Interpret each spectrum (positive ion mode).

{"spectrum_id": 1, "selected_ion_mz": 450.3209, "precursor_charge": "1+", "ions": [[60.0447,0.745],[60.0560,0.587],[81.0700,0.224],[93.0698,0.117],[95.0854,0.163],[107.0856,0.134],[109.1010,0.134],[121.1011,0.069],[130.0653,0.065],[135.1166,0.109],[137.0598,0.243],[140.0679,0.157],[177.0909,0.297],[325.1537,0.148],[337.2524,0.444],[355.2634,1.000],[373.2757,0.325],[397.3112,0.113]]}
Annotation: Peaks explained: 355.2634 C24H35O2+, 337.2524 C24H33O+. Tentative composition C26H44NO5+. (p = 0.78). Elutes at 5.8 min.

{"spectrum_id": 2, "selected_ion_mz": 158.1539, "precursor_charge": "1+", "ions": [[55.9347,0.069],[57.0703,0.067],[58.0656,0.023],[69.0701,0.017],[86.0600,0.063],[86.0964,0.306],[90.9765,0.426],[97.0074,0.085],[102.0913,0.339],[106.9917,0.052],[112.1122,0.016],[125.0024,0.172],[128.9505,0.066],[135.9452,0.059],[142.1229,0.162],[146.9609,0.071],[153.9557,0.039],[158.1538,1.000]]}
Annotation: Losses from the precursor: C4H8 to 102.0913. Assigned ions: 102.0913 C5H12NO+, 86.0964 C5H12N+. Ion C9H20NO+, likely [M+H]+ of C9H19NO; structure open. Elutes at 5.6 min.

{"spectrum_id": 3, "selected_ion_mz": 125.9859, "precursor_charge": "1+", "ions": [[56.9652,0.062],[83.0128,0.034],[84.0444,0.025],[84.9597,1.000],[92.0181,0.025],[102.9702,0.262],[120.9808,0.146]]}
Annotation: Reads as calcium adduct ion (CaC3H4NO2+). (p = 0.65). Elutes at 5.5 min.

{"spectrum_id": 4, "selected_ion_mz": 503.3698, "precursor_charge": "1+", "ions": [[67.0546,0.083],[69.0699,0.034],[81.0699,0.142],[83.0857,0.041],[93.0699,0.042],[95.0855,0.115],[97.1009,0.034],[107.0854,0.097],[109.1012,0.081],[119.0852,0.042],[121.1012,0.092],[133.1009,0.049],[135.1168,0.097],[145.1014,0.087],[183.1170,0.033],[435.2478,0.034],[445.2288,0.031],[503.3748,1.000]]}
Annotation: By mass alone: 135.1168 C10H15+, 121.1012 C9H13+, 107.0854 C8H11+, 95.0855 C7H11+, 81.0699 C6H9+. Tentative formulas, best first: C26H51N2O7+ (score 0.11, explains 92%). Elutes at 5.5 min.

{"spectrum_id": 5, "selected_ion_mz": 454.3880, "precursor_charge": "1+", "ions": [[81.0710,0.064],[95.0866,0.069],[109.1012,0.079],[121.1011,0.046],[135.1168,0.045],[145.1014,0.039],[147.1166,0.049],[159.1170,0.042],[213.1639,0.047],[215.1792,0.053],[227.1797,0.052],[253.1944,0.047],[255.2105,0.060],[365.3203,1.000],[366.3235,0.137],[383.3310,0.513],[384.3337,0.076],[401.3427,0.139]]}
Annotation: Main product ions: 401.3427 C27H45O2+, 383.3310 C27H43O+, 365.3203 C27H41+, 109.1012 C8H13+. [M+NH4]+ of C27H48O4; probably 5beta-cholestane-3alpha,7alpha,12alpha,26-tetrol, CC(CO)CCCC(C)C1CCC2C3C(O)CC4CC(O)CCC4(C)C3CC(O)C12C or a near isomer. Likely class: Steroids and steroid derivatives. (p = 0.88). Elutes at 5.8 min.
Possible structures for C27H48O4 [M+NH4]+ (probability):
- Cholestane-3,7,12,25-tetrol, CC(CCCC(C)(C)O)C1CCC2C3C(O)CC4CC(O)CCC4(C)C3CC(O)C12C 11%
- 5beta-cholestane-3alpha,7alpha,12alpha,26-tetrol, CC(CO)CCCC(C)C1CCC2C3C(O)CC4CC(O)CCC4(C)C3CC(O)C12C 8%
- 5beta-cholestane-3alpha,7alpha,12alpha,24-tetrol, CC(C)C(O)CCC(C)C1CCC2C3C(O)CC4CC(O)CCC4(C)C3CC(O)C12C 5%
- 5beta-Cholestane-3alpha,7alpha,12alpha,23-tetrol, CC(C)CC(O)CC(C)C1CCC2C3C(O)CC4CC(O)CCC4(C)C3CC(O)C12C 3%
- other 73%

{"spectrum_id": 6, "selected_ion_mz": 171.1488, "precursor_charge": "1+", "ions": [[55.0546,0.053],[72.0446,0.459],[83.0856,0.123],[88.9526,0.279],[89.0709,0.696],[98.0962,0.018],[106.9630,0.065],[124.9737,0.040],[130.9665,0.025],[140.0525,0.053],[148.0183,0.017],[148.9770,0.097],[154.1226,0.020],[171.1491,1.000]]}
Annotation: Peaks explained: 89.0709 C3H9N2O+, 72.0446 C3H6NO+. Tentatively 3-Cyclohexyl-1,1-dimethylurea, CN(C)C(=O)NC1CCCCC1 (C9H18N2O, [M+H]+). (p = 0.54). Elutes at 5.5 min.
Possible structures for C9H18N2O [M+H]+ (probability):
- 3-Cyclohexyl-1,1-dimethylurea, CN(C)C(=O)NC1CCCCC1 54%
- other 46%

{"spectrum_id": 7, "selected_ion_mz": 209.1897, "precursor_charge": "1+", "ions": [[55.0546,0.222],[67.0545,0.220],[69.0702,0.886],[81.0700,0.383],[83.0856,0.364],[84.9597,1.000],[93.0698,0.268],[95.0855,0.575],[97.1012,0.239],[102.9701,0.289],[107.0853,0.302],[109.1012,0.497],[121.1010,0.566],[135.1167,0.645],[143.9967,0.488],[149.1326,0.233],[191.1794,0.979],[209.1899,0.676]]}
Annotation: Losses from the precursor: H2O to 191.1794. Fragments: 191.1794 C14H23+, 135.1167 C10H15+, 121.1010 C9H13+, 109.1012 C8H13+, 95.0855 C7H11+, 69.0702 C5H9+. Composition C14H25O+; not identified further. Likely class: Fatty Acyls. (p = 1.00). Elutes at 5.7 min.

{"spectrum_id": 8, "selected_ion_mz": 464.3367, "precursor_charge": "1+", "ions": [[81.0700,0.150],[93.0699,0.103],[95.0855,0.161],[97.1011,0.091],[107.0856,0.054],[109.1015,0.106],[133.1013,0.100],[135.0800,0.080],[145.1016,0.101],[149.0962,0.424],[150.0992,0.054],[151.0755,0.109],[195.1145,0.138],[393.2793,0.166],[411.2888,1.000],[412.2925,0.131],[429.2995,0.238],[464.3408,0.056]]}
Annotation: Losses from the precursor: H2O + NH3 to 429.2995. Fragments: 429.2995 C27H41O4+, 411.2888 C27H39O3+, 149.0962 C10H13O+. Ion C27H46NO5+, likely [M+NH4]+ of C27H42O5; structure open. Likely class: Steroids and steroid derivatives. (p = 0.82). Elutes at 5.6 min.

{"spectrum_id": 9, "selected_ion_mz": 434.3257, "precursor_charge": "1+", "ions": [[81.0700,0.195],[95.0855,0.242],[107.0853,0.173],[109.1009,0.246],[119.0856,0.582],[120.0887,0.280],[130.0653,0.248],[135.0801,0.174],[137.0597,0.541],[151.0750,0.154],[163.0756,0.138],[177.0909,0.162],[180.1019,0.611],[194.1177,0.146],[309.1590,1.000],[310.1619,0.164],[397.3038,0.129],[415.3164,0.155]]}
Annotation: Main product ions: 180.1019 C10H14NO2+, 137.0597 C8H9O2+, 130.0653 C9H8N+, 119.0856 C9H11+. Tentative composition C26H44NO4+. (p = 0.55). Elutes at 5.5 min.

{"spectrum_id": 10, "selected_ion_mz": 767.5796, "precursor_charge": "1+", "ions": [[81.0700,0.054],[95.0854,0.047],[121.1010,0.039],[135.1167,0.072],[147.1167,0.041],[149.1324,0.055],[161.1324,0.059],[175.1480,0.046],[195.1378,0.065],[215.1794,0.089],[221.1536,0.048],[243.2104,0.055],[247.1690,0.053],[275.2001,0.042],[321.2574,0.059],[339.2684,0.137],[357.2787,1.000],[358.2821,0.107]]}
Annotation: Main product ions: 357.2787 C24H37O2+, 339.2684 C24H35O+, 321.2574 C24H33+, 215.1794 C16H23+, 195.1378 C12H19O2+, 135.1167 C10H15+. Tentatively CC(CCC(=O)OC1CCC2(C)C(CCC3C2CC(O)C2(C)C(C(C)CCC(=O)O)CCC32)C1)C1CCC2C3CCC4CC(O)CCC4(C)C3CC(O)C12C or a related isomer (C48H78O7, [M+H]+). Likely class: Steroids and steroid derivatives. (p = 0.51). Elutes at 5.7 min.

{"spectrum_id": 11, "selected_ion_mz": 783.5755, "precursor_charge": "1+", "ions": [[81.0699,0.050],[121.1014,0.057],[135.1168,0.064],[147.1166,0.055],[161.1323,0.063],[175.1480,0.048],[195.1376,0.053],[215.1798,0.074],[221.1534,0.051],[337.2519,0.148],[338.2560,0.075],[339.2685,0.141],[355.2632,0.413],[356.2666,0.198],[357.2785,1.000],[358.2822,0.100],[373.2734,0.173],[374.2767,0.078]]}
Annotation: Peaks explained: 357.2785 C24H37O2+, 355.2632 C24H35O2+. Tentatively CC(CCC(=O)O)C1CCC2C3C(O)CC4CC(OC(=O)CCC(C)C5CCC6C7C(O)CC8CC(O)CCC8(C)C7CC(O)C56C)CCC4(C)C3CCC12C or a related isomer (C48H78O8, [M+H]+). (p = 0.51). Elutes at 5.8 min.
Possible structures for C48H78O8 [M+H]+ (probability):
- CC(CCC(=O)O)C1CCC2C3C(O)CC4CC(OC(=O)CCC(C)C5CCC6C7C(O)CC8CC(O)CCC8(C)C7CC(O)C56C)CCC4(C)C3CCC12C 38%
- CC(CCC(=O)OC1CCC2(C)C(C1)CC(O)C1C2CC(O)C2(C)C(C(C)CCC(=O)O)CCC12)C1CCC2C3CCC4CC(O)CCC4(C)C3CC(O)C12C 10%
- CC(CCC(=O)OC1CCC2(C)C(C1)CC(O)C1C2CC(O)C2(C)C(C(C)CCC(=O)O)CCC12)C1CCC2C3C(O)CC4CC(O)CCC4(C)C3CCC12C 7%
- other 45%

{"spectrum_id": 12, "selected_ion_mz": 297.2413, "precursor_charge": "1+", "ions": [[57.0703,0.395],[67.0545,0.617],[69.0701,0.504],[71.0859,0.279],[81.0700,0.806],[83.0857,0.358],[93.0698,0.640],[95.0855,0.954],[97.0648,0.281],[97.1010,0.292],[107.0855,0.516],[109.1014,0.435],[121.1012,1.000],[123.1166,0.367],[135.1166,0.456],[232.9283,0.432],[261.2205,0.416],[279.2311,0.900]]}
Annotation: Losses from the precursor: H2O to 279.2311, 2 H2O to 261.2205. Peaks explained: 279.2311 C18H31O2+, 121.1012 C9H13+, 95.0855 C7H11+. A weak lead: FA 18:1;O2, C18H34O4, [M+H-H2O]+. (p = 0.53). Elutes at 5.9 min.

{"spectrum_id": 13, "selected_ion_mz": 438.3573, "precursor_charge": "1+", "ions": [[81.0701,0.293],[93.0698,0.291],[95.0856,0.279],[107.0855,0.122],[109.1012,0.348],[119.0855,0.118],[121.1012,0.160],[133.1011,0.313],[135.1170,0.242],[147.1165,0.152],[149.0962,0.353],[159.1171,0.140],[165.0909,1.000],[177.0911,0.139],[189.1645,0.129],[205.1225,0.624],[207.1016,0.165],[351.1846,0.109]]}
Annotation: Main product ions: 205.1225 C13H17O2+, 165.0909 C10H13O2+. Tentative composition C26H48NO4+. (p = 0.84). Elutes at 5.7 min.
Possible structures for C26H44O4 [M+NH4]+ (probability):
- Obeticholic acid, CCC1C(O)C2C3CCC(C(C)CCC(=O)O)C3(C)CCC2C2(C)CCC(O)CC12 7%
- CCOC(=O)CCC(C)C1CCC2C3CC(O)C4CC(O)CCC4(C)C3CCC12C 4%
- other 89%

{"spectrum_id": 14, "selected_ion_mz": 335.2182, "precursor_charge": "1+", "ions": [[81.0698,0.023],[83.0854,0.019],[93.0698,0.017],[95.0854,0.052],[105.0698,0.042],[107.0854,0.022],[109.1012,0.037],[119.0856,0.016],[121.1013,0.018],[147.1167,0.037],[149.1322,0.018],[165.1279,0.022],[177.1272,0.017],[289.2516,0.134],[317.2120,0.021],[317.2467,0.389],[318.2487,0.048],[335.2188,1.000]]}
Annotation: Assigned ions: 147.1167 C11H15+, 109.1012 C8H13+, 107.0854 C8H11+, 105.0698 C8H9+, 95.0854 C7H11+, 81.0698 C6H9+. Ion C18H32NaO4+, likely [M+Na]+ of C18H32O4; structure open. Elutes at 5.7 min.

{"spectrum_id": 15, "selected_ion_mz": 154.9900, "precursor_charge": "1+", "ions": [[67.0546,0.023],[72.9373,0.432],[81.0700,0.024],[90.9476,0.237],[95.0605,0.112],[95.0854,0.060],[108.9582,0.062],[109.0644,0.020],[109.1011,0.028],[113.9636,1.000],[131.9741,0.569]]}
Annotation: Likely inorganic or metal-containing ion. (p = 0.80). Elutes at 5.7 min.

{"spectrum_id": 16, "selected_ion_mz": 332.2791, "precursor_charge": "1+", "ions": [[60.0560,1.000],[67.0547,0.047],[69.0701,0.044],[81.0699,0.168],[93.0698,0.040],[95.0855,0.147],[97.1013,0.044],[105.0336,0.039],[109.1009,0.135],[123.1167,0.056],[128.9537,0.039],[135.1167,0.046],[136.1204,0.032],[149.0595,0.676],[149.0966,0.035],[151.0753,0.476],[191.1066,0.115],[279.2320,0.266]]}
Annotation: Ion C18H38NO4+, likely [M+NH4]+ of C18H34O4; structure open. A better scan would help confirm this. (p = 0.91). Elutes at 5.6 min.

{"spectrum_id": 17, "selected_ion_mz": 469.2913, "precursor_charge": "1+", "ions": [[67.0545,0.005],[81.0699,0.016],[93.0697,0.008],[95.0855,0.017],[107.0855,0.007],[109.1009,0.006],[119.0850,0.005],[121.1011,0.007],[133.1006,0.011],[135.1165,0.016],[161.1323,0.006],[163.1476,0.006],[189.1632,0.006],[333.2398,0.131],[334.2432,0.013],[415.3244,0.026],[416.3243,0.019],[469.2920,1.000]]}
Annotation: Tentative composition C27H42NaO5+. Another ion of the same compound would help confirm this. (p = 0.82). Elutes at 5.6 min.

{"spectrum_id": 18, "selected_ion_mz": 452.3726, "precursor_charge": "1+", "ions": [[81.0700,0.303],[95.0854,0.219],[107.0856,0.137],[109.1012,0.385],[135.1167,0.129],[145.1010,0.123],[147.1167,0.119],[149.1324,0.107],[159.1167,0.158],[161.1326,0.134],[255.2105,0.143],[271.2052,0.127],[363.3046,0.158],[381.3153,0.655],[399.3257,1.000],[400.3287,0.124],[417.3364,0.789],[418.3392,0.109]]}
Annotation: Losses from the precursor: H2O + NH3 to 417.3364. Peaks explained: 417.3364 C27H45O3+, 399.3257 C27H43O2+, 381.3153 C27H41O+. Ion C27H50NO4+, likely [M+NH4]+ of C27H46O4; structure open. Likely class: Steroids and steroid derivatives. (p = 0.96). Elutes at 5.5 min.
Possible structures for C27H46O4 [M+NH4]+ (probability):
- 3alpha,7alpha,12alpha-trihydroxy-5beta-cholestan-26-al, CC(C=O)CCCC(C)C1CCC2C3C(O)CC4CC(O)CCC4(C)C3CC(O)C12C 12%
- 5-Cholestene-3beta,7alpha,12alpha,25-tetrol, CC(CCCC(C)(C)O)C1CCC2C3C(O)C=C4CC(O)CCC4(C)C3CC(O)C12C 4%
- CC(CCC(O)C(C)(C)O)C1CCC2C3C(O)CC4CC(=O)CCC4(C)C3CCC12C 3%
- other 81%

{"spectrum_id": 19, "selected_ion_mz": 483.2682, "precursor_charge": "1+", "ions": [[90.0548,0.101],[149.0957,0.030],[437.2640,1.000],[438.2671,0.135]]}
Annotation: Losses from the precursor: CH2O2 to 437.2640. By mass alone: 90.0548 C3H8NO2+. Elutes at 5.7 min.

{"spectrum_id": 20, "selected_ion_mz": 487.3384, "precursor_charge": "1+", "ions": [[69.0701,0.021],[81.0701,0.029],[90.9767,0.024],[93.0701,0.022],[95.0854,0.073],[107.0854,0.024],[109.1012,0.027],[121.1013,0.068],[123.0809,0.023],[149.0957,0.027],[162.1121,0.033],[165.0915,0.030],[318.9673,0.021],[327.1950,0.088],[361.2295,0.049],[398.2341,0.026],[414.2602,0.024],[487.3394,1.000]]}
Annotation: Tentative composition C28H48NaO5+. Another ion of the same compound would help confirm this. (p = 0.66). Elutes at 5.8 min.

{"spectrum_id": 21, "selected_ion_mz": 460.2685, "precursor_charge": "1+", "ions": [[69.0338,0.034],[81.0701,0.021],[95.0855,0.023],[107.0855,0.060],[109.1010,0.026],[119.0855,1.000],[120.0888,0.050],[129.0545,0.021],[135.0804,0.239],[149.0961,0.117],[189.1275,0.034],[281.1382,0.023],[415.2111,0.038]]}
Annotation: By mass alone: 149.0961 C10H13O+, 135.0804 C9H11O+, 119.0855 C9H11+, 107.0855 C8H11+. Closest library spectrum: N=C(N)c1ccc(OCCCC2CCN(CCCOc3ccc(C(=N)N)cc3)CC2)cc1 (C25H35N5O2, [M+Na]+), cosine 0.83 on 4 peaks; too weak to name it. Elutes at 5.5 min.

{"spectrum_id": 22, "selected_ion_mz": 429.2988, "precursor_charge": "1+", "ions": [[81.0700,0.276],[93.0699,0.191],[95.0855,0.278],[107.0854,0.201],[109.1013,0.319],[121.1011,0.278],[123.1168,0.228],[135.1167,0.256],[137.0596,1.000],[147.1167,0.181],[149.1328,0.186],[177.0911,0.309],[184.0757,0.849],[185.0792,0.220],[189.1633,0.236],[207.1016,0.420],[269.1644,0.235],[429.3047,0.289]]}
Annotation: By mass alone: 135.1167 C10H15+, 121.1011 C9H13+, 109.1013 C8H13+, 95.0855 C7H11+, 81.0700 C6H9+. Elutes at 5.7 min.

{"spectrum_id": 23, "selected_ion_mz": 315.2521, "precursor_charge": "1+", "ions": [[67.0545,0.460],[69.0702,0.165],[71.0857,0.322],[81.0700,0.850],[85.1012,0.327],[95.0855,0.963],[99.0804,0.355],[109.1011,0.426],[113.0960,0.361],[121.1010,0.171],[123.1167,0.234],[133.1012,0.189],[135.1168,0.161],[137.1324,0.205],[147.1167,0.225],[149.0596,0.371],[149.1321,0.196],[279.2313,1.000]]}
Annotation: Losses from the precursor: 2 H2O to 279.2313. Peaks explained: 279.2313 C18H31O2+, 95.0855 C7H11+. Ion C18H35O4+, likely [M+H]+ of C18H34O4; structure open. Likely class: Fatty Acyls. (p = 0.93). Elutes at 5.5 min.

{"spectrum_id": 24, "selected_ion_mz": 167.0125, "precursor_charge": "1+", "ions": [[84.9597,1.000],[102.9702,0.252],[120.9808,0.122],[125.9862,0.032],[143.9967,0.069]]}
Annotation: Likely inorganic or metal-containing ion. (p = 0.80). Elutes at 5.8 min.

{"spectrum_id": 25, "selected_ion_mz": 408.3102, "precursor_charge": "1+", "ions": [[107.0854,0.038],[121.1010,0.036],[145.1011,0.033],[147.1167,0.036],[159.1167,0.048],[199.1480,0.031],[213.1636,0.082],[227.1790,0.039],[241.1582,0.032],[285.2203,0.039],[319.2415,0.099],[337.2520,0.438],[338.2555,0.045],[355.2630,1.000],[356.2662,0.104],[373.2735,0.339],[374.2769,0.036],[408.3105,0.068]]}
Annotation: Losses from the precursor: H2O + NH3 to 373.2735. Fragment formulas: 373.2735 C24H37O3+, 355.2630 C24H35O2+, 337.2520 C24H33O+, 319.2415 C24H31+. Tentatively 7alpha-hydroxy-3-oxo-5beta-cholan-24-oate, CC(CCC(=O)O)C1CCC2C3C(O)CC4CC(=O)CCC4(C)C3CCC12C or a related isomer (C24H38O4, [M+NH4]+). Likely class: Steroids and steroid derivatives. (p = 0.68). Elutes at 5.7 min.
Possible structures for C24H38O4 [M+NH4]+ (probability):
- Apocholic acid, CC(CCC(=O)O)C1CCC2=C3CCC4CC(O)CCC4(C)C3CC(O)C21C 30%
- 7alpha-hydroxy-3-oxo-5beta-cholan-24-oate, CC(CCC(=O)O)C1CCC2C3C(O)CC4CC(=O)CCC4(C)C3CCC12C 12%
- other 58%

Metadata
Source: Homo sapiens
MS platform: Q Exactive
Run details: treatment: stored dry (no buffer); material: stool; method: C18 RP UHPLC positive, Q Exactive
Title: Neurogerm Core buffer-stored samples.
Keywords: GNPS, Metabolomics, Stool, Feces, Buffered, Optimization
Accession: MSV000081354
